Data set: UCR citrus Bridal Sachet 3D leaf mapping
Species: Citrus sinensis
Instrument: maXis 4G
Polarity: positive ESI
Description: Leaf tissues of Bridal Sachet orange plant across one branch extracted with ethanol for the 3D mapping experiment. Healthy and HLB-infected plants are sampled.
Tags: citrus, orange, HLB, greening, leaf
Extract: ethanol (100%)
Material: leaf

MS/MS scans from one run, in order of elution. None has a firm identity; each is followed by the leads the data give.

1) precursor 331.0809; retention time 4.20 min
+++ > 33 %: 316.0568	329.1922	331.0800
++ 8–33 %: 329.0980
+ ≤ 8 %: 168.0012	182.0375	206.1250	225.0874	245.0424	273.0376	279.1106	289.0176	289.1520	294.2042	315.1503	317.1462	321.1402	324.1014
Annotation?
Ion formula probably C17H15O7+.

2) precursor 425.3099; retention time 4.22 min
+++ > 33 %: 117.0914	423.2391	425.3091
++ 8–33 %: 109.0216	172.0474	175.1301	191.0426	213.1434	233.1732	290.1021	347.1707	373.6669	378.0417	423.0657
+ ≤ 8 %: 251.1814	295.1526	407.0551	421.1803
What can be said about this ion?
Ion formula probably C21H45O8+. Some main peaks are unassigned, so the spectrum may be mixed.

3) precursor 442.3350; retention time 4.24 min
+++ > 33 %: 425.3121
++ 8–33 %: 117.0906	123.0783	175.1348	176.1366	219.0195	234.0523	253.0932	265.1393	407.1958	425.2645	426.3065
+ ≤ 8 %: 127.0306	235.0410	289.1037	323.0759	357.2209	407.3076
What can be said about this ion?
Ion formula probably C21H48NO8+. This scan alone may not settle the call.

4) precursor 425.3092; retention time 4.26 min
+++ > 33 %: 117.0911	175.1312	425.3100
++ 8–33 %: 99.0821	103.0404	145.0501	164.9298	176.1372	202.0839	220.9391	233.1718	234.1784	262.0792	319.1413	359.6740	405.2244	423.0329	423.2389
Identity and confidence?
[M+H]+ of C21H44O8, probably PPG (7), CC(O)COC(C)COC(C)COC(C)COC(C)COC(C)COC(C)CO.

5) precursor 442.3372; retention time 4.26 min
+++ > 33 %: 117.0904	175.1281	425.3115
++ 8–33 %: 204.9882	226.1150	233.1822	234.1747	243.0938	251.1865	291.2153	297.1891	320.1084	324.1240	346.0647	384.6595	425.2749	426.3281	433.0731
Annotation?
[M+NH4]+ of C21H44O8; probably PPG (7), CC(O)COC(C)COC(C)COC(C)COC(C)COC(C)COC(C)CO or a near isomer. Some main peaks are unassigned, so the spectrum may be mixed.

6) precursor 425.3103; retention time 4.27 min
+++ > 33 %: 117.0907 [C6H13O2+]	175.1326 [C9H19O3+]	423.2296	425.3078 [C21H45O8+ precursor]
++ 8–33 %: 101.0948 [C6H13O+]	105.0336 [C7H5O+]	118.0924	130.0644	148.0517	181.0462	199.0176	233.1759	235.1780	242.0668	289.1002	291.2209	309.0880	325.1206
Identity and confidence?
[M+H]+ of C21H44O8, probably PPG (7), CC(O)COC(C)COC(C)COC(C)COC(C)COC(C)COC(C)CO. Class: Organooxygen compounds.
Chance of each structure for C21H44O8 [M+H]+: PPG (7), CC(O)COC(C)COC(C)COC(C)COC(C)COC(C)COC(C)CO (0.83); something else (0.17)

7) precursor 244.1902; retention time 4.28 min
+++ > 33 %: 226.1802 [C13H24NO2+ (H2O lost)]
++ 8–33 %: 181.1605	226.1523	227.1841
+ ≤ 8 %: 81.0700 [C6H9+ (C7H17NO3 lost)]	107.0839	121.0993	126.0406	180.1736 [C12H22N+ (CH2O2 + H2O lost)]	198.1999	210.1461	218.9626
Identity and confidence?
[M+H]+ of C13H25NO3; probably N-Undecanoylglycine, CCCCCCCCCCC(=O)NCC(=O)O or a near isomer. This scan alone may not settle the call.
Chance of each structure for C13H25NO3 [M+H]+: N-Undecanoylglycine, CCCCCCCCCCC(=O)NCC(=O)O (0.72); something else (0.28)

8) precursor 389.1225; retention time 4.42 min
+++ > 33 %: 389.1228 [C20H21O8+ precursor]
++ 8–33 %: 359.0742 [C18H15O8+ (C2H6 lost)]
+ ≤ 8 %: 163.0759	169.0135 [C7H5O5+]	177.0504	197.0070 [C8H5O6+ (C12H16O2 lost)]	215.0064	227.1362	331.0751	341.0669	343.0444	356.0846	360.0840	361.0768	373.0981	374.0985 [C19H18O8+•]	375.1047	387.2332
What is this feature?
Ion C20H21O8+, likely [M+H]+ of C20H20O8; structure open. This scan alone may not settle the call.

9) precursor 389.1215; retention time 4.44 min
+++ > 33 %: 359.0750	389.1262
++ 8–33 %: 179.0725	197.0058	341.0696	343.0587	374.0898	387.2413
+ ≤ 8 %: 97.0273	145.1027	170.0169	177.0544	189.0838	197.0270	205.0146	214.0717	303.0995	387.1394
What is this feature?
No confident formula. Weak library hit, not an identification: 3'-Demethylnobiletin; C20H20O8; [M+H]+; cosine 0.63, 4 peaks.

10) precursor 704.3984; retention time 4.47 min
+++ > 33 %: 704.3986 [C34H54N7O9+ precursor]
++ 8–33 %: 221.1276 [C12H17N2O2+]	306.1445	591.3145	686.3887	687.3928
+ ≤ 8 %: 86.0959 [C5H12N+]	120.0797 [C8H10N+]	185.0918 [C8H13N2O3+]	205.0945	249.1241 [C16H15N3+•]	318.1792 [C17H24N3O3+]	391.2322	573.3035	592.3197	668.3785	676.4026 [C33H54N7O8+ (CO lost)]	677.4079
Identity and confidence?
Ion C34H54N7O9+, likely [M+H]+ of C34H53N7O9; structure open. Class: Carboxylic acids and derivatives.

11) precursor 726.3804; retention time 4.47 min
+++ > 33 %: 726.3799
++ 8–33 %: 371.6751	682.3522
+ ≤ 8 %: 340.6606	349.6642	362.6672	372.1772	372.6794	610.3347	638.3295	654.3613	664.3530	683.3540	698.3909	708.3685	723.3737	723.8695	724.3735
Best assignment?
Ion formula probably C34H53N7NaO9+. This scan alone may not settle the call.

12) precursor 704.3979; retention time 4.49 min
+++ > 33 %: 704.3998 [C34H54N7O9+ precursor]
++ 8–33 %: 143.1168 [C7H15N2O+]	185.0915 [C8H13N2O3+]	221.1279 [C12H17N2O2+]	249.1209	306.1418	318.1813	591.3189 [C33H43N4O6+ (CH11N3O3 lost)]	676.4006 [C33H54N7O8+ (CO lost)]	686.3928	687.3927 [C34H53N7O8+•]
+ ≤ 8 %: 120.0771 [C3H10N3O2+]	185.1261	256.1259	288.1306	555.2882	573.3029	668.3702
What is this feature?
Ion C34H54N7O9+, likely [M+H]+ of C34H53N7O9; structure open. Class: Carboxylic acids and derivatives.

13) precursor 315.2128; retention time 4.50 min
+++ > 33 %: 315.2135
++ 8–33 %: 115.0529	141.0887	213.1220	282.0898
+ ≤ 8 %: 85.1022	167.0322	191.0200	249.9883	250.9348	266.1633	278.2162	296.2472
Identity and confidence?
Ion formula probably C15H32NaO5+. Another ion of the same compound would help confirm this.

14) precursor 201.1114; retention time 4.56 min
+++ > 33 %: 141.0900 [C8H13O2+ (C2H4O2 lost)]	169.0850 [C9H13O3+ (CH4O lost)]	187.0949 [C9H15O4+ (CH2 lost)]
++ 8–33 %: 81.0708	109.0641 [C7H9O+ (C3H8O3 lost)]	188.1012	201.1135 [C10H17O4+ precursor]
+ ≤ 8 %: 82.0744	128.0751	141.0012	141.0420	141.0666	142.0965	156.0331	158.0714	159.9660	170.0915	183.1288
Annotation?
Ion C10H17O4+, likely [M+H]+ of C10H16O4; structure open. This scan alone may not settle the call.
Chance of each structure for C10H16O4 [M+H]+: dimethyl cyclohexane-1,1-dicarboxylate, COC(=O)C1(C(=O)OC)CCCCC1 (0.06); dimethyl cyclohexanedicarboxylate, COC(=O)C1CCC(C(=O)OC)CC1 (0.06); something else (0.88)

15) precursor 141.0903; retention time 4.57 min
+++ > 33 %: 81.0699 [C6H9+ (C2H4O2 lost)]	141.0909 [C8H13O2+ precursor]
++ 8–33 %: 109.0655
+ ≤ 8 %: 79.0607	90.9516	110.0692
Which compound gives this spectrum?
Ion C8H13O2+, likely [M+H]+ of C8H12O2; structure open.
Chance of each structure for C8H12O2 [M+H]+: 2-methoxy-5,5-dimethylcyclopent-2-en-1-one, COC1=CCC(C)(C)C1=O (0.07); methyl spiro[2.3]hexane-6-carboxylate, COC(=O)C1CCC12CC2 (0.07); 2-methoxybicyclo[3.2.0]heptan-3-one, COC1C(=O)CC2CCC21 (0.05); something else (0.81)

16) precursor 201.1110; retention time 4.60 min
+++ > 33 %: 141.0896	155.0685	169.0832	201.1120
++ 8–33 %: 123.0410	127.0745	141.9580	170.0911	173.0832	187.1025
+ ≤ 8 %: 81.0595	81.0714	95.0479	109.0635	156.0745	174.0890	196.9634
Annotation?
Composition C10H17O4+; not identified further. This scan alone may not settle the call. Some main peaks are unassigned, so the spectrum may be mixed.

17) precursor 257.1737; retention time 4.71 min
+++ > 33 %: 193.1225 [C12H17O2+ (C2H8O2 lost)]	211.1322 [C12H19O3+ (C2H6O lost)]
++ 8–33 %: 83.0858 [C6H11+ (C8H14O4 lost)]	107.0492 [C7H7O+ (C7H18O3 lost)]	119.0844 [C9H11+ (C5H14O4 lost)]	121.1085	131.0650	149.1022	163.1112 [C11H15O+ (C3H10O3 lost)]	173.1076	175.1076	216.0283	229.1432 [C12H21O4+ (C2H4 lost)]	239.1615	242.1037
+ ≤ 8 %: 79.0549	122.1034	127.0760
Which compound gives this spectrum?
Ion formula probably C14H25O4+.

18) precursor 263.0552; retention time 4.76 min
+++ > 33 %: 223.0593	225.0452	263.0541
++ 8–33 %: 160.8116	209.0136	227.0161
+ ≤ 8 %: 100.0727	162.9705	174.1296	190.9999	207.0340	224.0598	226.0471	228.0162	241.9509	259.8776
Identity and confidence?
Likely siloxane background ion.

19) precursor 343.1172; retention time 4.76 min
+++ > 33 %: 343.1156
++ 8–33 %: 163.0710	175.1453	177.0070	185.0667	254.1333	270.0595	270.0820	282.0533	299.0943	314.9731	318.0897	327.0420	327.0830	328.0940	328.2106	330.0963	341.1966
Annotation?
Ion formula probably C19H19O6+. Some main peaks are unassigned, so the spectrum may be mixed.

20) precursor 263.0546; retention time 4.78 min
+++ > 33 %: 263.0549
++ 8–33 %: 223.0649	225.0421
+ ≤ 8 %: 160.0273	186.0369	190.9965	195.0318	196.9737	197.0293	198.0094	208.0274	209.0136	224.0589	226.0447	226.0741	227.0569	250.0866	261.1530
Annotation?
Likely siloxane background ion. This scan alone may not settle the call.

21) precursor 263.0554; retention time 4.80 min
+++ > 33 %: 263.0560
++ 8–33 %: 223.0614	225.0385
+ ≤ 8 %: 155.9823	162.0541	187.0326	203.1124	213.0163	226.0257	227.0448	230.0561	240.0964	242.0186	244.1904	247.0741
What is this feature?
Likely siloxane background ion. This scan alone may not settle the call.

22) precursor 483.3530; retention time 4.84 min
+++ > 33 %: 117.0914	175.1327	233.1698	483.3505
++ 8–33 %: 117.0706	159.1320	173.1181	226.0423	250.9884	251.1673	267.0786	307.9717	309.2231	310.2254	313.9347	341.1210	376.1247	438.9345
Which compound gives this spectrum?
[M+H]+ of C24H50O9, probably PPG (8), CC(O)COC(C)COC(C)COC(C)COC(C)COC(C)COC(C)COC(C)CO.

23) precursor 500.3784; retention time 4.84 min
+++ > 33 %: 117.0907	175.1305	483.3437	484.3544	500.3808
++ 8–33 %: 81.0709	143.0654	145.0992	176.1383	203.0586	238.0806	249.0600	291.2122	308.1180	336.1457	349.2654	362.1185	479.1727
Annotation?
Composition C24H54NO9+; not identified further. This scan alone may not settle the call. Some main peaks are unassigned, so the spectrum may be mixed.

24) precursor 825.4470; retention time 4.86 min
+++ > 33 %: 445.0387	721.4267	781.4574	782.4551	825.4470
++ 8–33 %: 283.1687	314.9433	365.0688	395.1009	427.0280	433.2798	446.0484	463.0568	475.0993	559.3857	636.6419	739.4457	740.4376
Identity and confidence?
Precursor loses CO2 to 781.4574, C3H2O3 to 739.4457. No confident formula. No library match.

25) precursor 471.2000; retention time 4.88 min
+++ > 33 %: 161.0584 [C10H9O2+]	425.1951 [C25H29O6+ (CH2O2 lost)]	471.2010 [C26H31O8+ precursor]
++ 8–33 %: 109.0675	169.0984	197.0974	367.1948	426.2019 [C25H30O6+•]	427.2095 [C25H31O6+ (CO2 lost)]	453.1899 [C26H29O7+ (H2O lost)]
+ ≤ 8 %: 137.0528	163.0793	187.1083	188.0751	205.0425	213.0831	288.1279	323.1201
Which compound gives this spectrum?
[M+H]+ of C26H30O8; probably Limonin, CC1(C)OC2CC(=O)OCC23C1CC(=O)C1(C)C3CCC2(C)C(c3ccoc3)OC(=O)C3OC321 or a near isomer. Class: Steroids and steroid derivatives.
Chance of each structure for C26H30O8 [M+H]+: Limonin, CC1(C)OC2CC(=O)OCC23C1CC(=O)C1(C)C3CCC2(C)C(c3ccoc3)OC(=O)C3OC321 (0.38); CC1(C)OC2CC(=O)OCC23C1CC(=O)C1(C)C3CCC2(C)C(c3ccco3)OC(=O)C3OC321 (0.11); CC1(C)OC2CCC(=O)OC23C1CC(=O)C1(C)C3CCC2(C)C(c3ccoc3)OC(=O)C3OC321 (0.04); CC1(O)CC2CC(=O)OCC23C1CC(=O)C1(C)C3CCC2(C)C(c3ccoc3)OC(=O)C3OC321 (0.04); something else (0.43)
